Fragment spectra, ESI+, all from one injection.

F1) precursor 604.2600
- 70.065 999 C4H8N+
- 72.081 278 C4H10N+
- 86.096 760 C5H12N+
- 102.055 192 C4H8NO2+
- 129.102 141
- 185.092 173 C8H13N2O3+
- 201.123 176 C9H17N2O3+
- 213.087 319 C9H13N2O4+
- 215.139 143 C10H19N2O3+
- 362.138 340 C22H20NO4+
Assignment: Ion formula probably C28H38N5O10+. This ion alone may not settle the call. Estimated probability 0.88. RT 2.4 min.

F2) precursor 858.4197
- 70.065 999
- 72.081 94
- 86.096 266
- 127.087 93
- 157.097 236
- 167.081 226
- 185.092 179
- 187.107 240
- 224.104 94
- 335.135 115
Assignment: By mass alone: 157.097 C7H13N2O2+, 127.087 C6H11N2O+, 86.096 C5H12N+, 72.081 C4H10N+, 70.065 C4H8N+. Often a marker: 86.096 (leucine or isoleucine immonium), 70.065 (proline immonium); isomers are possible. RT 2.5 min.

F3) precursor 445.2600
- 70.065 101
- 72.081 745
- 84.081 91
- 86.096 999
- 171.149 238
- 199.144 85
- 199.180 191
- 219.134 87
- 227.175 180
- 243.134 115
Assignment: By mass alone: 171.149 C9H19N2O+, 86.096 C5H12N+, 84.081 C5H10N+, 72.081 C4H10N+, 70.065 C4H8N+. Often a marker: 86.096 (leucine or isoleucine immonium); isomers are possible. RT 2.5 min.

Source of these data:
Species: Mus musculus
Instrument: Q Exactive
Method: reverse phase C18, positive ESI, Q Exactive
Material: duodenum
Extract: methanol-water (1:1)
Study: ABX 3D Mouse Plates 1-16
Repository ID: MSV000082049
